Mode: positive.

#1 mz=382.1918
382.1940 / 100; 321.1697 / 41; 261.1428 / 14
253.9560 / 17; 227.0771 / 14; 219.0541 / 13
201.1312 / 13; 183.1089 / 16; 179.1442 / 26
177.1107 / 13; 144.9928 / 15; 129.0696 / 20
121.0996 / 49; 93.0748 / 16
Best ion formula, uncertain: C22H25FN3O2+. This scan alone may not settle the call. Elutes at 4.7 min.

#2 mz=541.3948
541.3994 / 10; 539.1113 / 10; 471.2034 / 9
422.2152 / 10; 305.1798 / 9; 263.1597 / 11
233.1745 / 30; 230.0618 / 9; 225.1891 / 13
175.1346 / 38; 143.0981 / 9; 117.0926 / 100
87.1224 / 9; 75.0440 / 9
The ion is C27H57O10+. Some main peaks are unassigned, so the spectrum may be mixed. Elutes at 4.7 min.

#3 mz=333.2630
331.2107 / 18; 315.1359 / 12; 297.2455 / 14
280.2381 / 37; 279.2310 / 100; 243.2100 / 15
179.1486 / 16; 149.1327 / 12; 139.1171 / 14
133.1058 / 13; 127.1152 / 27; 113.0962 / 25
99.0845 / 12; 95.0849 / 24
Ion C18H37O5+, likely [M+H]+ of C18H36O5; structure open. Likely class: Fatty Acyls. Elutes at 4.7 min.
Structure candidates for C18H36O5 [M+H]+, most likely first: Isophloionolic acid, O=C(O)CCCCCCCC(O)C(O)CCCCCCCCO: 0.05; 9,10,13-trihydroxystearic acid, CCCCCC(O)CCC(O)C(O)CCCCCCCC(=O)O: 0.04; 9,10,12-trihydroxyoctadecanoic acid, CCCCCCC(O)CC(O)C(O)CCCCCCCC(=O)O: 0.03; other: 0.88
Fragment ions: 95.0849 = C7H11+; 113.0962 = C7H13O+; 149.1327 = C11H17+; 243.2100 = C18H27+; 279.2310 = C18H31O2+

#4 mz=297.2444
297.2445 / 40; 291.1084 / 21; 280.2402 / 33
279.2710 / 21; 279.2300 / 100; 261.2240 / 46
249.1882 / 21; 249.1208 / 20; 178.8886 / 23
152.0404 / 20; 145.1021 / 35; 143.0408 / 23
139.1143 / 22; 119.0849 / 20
The ion is C18H33O3+. This scan alone may not settle the call. Some main peaks are unassigned, so the spectrum may be mixed. Elutes at 4.8 min.

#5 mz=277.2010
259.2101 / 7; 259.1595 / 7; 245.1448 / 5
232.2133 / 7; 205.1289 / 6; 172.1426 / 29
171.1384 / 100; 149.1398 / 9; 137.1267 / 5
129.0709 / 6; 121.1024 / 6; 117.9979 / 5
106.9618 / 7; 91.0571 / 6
Best ion formula, uncertain: C14H29O5+. This scan alone may not settle the call. Elutes at 4.8 min.
Fragment ions: 171.1384 = C10H19O2+

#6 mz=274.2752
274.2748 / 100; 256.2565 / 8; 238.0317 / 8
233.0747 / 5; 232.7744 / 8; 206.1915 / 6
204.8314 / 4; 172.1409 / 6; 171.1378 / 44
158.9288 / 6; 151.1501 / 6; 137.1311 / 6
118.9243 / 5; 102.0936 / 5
The ion is C16H36NO2+. This scan alone may not settle the call. Elutes at 4.8 min.

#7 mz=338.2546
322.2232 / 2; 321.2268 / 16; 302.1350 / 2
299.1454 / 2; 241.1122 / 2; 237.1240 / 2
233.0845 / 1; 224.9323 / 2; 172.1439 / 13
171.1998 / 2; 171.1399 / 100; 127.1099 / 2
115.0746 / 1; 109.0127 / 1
The ion is C16H36NO6+. Another ion of the same compound would help confirm this. Some main peaks are unassigned, so the spectrum may be mixed. Elutes at 4.8 min.

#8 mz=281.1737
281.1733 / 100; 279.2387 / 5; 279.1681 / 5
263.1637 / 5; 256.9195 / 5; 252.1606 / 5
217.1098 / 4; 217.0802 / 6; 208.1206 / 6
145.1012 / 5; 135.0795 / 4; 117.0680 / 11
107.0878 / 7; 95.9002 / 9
Best ion formula, uncertain: C14H26NaO4+. This scan alone may not settle the call. Elutes at 4.9 min.

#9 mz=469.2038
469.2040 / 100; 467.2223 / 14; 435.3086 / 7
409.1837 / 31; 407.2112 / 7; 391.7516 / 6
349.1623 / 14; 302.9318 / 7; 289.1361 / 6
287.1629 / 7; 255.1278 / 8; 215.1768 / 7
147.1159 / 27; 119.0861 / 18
Best ion formula, uncertain: C21H34NaO10+. Elutes at 4.9 min.
Fragment ions: 119.0861 = C9H11+; 147.1159 = C11H15+; 469.2040 = C21H34NaO10+ (precursor)

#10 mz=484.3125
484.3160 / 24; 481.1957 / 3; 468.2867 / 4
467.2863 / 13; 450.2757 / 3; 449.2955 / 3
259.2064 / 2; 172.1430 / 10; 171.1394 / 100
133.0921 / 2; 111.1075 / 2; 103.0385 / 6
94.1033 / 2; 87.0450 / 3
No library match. No confident formula. Neutral losses: NH3 to 467.2863. Low-mass fragments fit 103.0385 C4H7O3+. Elutes at 5.0 min.

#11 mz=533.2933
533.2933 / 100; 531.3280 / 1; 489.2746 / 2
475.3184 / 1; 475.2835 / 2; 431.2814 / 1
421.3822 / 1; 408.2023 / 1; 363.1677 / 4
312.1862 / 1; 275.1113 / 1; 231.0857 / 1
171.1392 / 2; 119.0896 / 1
The ion is C24H46NaO11+. This scan alone may not settle the call. Elutes at 5.0 min.

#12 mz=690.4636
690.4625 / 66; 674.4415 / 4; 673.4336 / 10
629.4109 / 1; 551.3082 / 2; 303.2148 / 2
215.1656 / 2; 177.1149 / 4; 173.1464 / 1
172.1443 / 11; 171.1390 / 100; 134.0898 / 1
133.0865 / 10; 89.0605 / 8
The ion is C32H68NO14+. Elutes at 5.0 min.

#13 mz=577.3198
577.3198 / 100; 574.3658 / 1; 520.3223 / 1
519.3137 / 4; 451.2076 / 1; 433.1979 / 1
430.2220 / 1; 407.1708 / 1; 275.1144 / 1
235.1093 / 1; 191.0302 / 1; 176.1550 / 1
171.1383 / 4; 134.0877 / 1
Best ion formula, uncertain: C26H50NaO12+. Another ion of the same compound would help confirm this. Elutes at 5.0 min.

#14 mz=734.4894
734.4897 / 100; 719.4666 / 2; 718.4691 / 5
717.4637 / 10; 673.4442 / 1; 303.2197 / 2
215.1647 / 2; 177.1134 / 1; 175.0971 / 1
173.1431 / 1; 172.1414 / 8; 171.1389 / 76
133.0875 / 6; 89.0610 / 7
Best ion formula, uncertain: C34H72NO15+. Another ion of the same compound would help confirm this. Elutes at 5.0 min.

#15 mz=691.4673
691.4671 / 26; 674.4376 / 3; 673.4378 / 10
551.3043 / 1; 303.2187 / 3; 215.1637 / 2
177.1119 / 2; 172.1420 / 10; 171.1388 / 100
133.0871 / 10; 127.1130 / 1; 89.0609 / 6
The ion is C32H68NO14+. What was isolated is the M+1 isotope of that ion. Elutes at 5.0 min.

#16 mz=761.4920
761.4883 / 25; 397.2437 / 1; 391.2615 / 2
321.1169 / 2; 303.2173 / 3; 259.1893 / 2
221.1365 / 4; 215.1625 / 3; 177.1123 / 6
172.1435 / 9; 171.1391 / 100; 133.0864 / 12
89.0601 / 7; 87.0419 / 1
The ion is C36H73O16+. Elutes at 5.0 min.

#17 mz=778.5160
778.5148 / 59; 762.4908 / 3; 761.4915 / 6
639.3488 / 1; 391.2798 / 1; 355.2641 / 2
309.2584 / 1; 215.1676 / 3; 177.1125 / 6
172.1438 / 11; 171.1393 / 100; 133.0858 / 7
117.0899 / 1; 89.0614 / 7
The ion is C36H76NO16+. Another ion of the same compound would help confirm this. Elutes at 5.1 min.

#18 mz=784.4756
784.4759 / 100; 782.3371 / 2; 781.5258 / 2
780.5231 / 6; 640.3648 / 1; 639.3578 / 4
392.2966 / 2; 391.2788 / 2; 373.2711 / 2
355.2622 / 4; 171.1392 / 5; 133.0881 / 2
Best ion formula, uncertain: C36H72NaO16+. What was isolated is the M+1 isotope of that ion. Elutes at 5.1 min.

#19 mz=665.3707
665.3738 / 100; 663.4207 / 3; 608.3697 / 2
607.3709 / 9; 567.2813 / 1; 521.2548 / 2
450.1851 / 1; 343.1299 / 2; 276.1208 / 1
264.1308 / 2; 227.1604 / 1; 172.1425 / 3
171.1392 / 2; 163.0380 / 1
Best ion formula, uncertain: C30H58NaO14+. Another ion of the same compound would help confirm this. Elutes at 5.1 min.

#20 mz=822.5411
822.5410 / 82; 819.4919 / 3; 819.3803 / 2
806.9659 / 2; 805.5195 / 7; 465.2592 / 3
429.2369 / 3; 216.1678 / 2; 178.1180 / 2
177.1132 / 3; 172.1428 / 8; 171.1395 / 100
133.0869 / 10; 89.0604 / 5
Best ion formula, uncertain: C38H80NO17+. Another ion of the same compound would help confirm this. Elutes at 5.1 min.

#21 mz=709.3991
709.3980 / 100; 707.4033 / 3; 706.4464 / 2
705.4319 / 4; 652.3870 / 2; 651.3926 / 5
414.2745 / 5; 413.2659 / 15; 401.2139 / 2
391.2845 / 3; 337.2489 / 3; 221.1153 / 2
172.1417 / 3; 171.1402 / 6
The ion is C32H62NaO15+. Another ion of the same compound would help confirm this. Elutes at 5.1 min.

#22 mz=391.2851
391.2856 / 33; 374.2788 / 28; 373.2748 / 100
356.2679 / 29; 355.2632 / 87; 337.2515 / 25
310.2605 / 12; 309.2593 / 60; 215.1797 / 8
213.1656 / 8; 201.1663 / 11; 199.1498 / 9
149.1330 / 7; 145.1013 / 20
Tentatively 12-Ketolithocholic acid, CC(CCC(=O)O)C1CCC2C3CCC4CC(O)CCC4(C)C3CC(=O)C12C (C24H38O4, [M+H]+). Likely class: Steroids and steroid derivatives. Elutes at 5.1 min.
Structure candidates for C24H38O4 [M+H]+, most likely first: 12-Ketolithocholic acid, CC(CCC(=O)O)C1CCC2C3CCC4CC(O)CCC4(C)C3CC(=O)C12C: 0.59; CC(CCC(=O)O)C1CCC2C3CCC4CCCCC4(C)C3C(=O)C(O)C12C: 0.07; 3beta-Hydroxy-11-oxo-5beta-cholan-24-oic Acid, CC(CCC(=O)O)C1CCC2C3CCC4CC(O)CCC4(C)C3C(=O)CC12C: 0.04; 3a,7k-chenodeoxy-cholic-acid, CC(CCC(=O)O)C1CCC2C3C(=O)CC4CC(O)CCC4(C)C3CCC12C: 0.04; 7beta-Hydroxy-12-oxo-5beta-cholan-24-oic Acid, CC(CCC(=O)O)C1CCC2C3C(O)CC4CCCCC4(C)C3CC(=O)C12C: 0.04; other: 0.22
Fragment ions: 145.1013 = C11H13+; 149.1330 = C11H17+; 215.1797 = C16H23+; 337.2515 = C24H33O+; 355.2632 = C24H35O2+; 373.2748 = C24H37O3+; 391.2856 = C24H39O4+ (precursor)

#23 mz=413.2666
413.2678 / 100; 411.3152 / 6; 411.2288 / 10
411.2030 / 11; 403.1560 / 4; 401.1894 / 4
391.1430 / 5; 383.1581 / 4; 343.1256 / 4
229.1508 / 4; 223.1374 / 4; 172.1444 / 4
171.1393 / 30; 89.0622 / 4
Best ion formula, uncertain: C24H38NaO4+. This scan alone may not settle the call. Elutes at 5.1 min.

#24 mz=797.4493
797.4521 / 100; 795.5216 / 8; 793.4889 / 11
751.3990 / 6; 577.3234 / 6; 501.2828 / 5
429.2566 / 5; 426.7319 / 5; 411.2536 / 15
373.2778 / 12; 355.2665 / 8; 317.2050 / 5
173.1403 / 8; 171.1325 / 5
Best ion formula, uncertain: C36H70NaO17+. Another ion of the same compound would help confirm this. Elutes at 5.1 min.

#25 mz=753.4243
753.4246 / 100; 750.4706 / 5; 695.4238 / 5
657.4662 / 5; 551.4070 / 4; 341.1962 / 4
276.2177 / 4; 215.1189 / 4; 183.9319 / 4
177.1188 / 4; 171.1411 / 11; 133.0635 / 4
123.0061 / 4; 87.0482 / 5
Best ion formula, uncertain: C34H66NaO16+. Another ion of the same compound would help confirm this. Elutes at 5.1 min.

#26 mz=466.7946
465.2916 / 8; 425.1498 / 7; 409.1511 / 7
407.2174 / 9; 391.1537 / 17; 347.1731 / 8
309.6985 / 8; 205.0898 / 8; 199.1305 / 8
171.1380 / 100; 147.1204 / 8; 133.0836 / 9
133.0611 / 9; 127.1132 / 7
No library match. No confident formula. Low-mass fragments fit 171.1380 C10H19O2+. Elutes at 5.1 min.

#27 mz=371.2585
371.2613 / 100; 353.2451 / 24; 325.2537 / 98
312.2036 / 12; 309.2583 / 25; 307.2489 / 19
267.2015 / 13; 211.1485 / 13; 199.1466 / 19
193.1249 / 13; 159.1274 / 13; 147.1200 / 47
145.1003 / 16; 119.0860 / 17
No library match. No confident formula. Neutral losses: CH2O2 to 325.2537. Low-mass fragments fit 145.1003 C11H13+, 119.0860 C9H11+. Elutes at 5.1 min.

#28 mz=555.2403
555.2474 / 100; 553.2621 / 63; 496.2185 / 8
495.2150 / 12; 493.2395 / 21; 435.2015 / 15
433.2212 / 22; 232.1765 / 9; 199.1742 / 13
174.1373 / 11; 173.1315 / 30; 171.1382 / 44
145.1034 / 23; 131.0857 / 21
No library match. No confident formula. Low-mass fragments fit 173.1315 C13H17+, 171.1382 C10H19O2+, 131.0857 C10H11+. Elutes at 5.1 min.

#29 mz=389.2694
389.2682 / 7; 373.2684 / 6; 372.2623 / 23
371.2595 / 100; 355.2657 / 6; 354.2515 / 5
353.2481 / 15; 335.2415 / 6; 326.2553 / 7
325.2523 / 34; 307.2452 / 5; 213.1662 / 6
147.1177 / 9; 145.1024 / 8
The ion is C24H37O4+. This scan alone may not settle the call. Elutes at 5.1 min.
Structure candidates for C24H36O4 [M+H]+, most likely first: 3,12-Diketocholanic acid, CC(CCC(=O)O)C1CCC2C3CCC4CC(=O)CCC4(C)C3CC(=O)C12C: 0.22; 9(11),(5beta)-Cholenic acid-3alpha-ol-12-one, CC(CCC(=O)O)C1CCC2C3CCC4CC(O)CCC4(C)C3=CC(=O)C12C: 0.09; 3beta-Hydroxy-7-oxochol-5-en-24-oic Acid, CC(CCC(=O)O)C1CCC2C3C(=O)C=C4CC(O)CCC4(C)C3CCC12C: 0.07; 3,11-Dioxo-5beta-cholan-24-oic Acid, CC(CCC(=O)O)C1CCC2C3CCC4CC(=O)CCC4(C)C3C(=O)CC12C: 0.05; 3,7-Diketocholanic acid, CC(CCC(=O)O)C1CCC2C3C(=O)CC4CC(=O)CCC4(C)C3CCC12C: 0.03; other: 0.54
Fragment ions: 325.2523 = C23H33O+; 353.2481 = C24H33O2+; 371.2595 = C24H35O3+; 389.2682 = C24H37O4+ (precursor)

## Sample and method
Organism or sample type: Homo sapiens
Instrument: maXis
Preparation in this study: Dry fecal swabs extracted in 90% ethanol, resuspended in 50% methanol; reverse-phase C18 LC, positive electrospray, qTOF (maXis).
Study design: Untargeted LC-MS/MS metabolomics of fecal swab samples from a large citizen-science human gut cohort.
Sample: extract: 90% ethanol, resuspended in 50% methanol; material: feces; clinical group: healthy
Data set: AmericanGut3K dataset
Tags: Fecal
MassIVE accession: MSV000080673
